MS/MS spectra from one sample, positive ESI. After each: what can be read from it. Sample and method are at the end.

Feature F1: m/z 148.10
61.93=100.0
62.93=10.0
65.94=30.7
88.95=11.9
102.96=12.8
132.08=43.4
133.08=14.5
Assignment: Reads as inorganic or metal-containing ion. A better scan would help confirm this. It comes off at 18.3 min.

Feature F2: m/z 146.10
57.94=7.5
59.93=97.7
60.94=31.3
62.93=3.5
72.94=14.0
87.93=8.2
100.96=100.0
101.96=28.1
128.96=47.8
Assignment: Reads as inorganic or metal-containing ion. A better scan would help confirm this. It comes off at 18.3 min.

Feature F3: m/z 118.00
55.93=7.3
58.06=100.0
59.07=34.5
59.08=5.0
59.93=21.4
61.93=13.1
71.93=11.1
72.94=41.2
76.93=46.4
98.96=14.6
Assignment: Reads as inorganic or metal-containing ion. A better scan would help confirm this. It comes off at 18.3 min.

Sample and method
MS platform: ABI Sciex 5600 TripleTOF
Study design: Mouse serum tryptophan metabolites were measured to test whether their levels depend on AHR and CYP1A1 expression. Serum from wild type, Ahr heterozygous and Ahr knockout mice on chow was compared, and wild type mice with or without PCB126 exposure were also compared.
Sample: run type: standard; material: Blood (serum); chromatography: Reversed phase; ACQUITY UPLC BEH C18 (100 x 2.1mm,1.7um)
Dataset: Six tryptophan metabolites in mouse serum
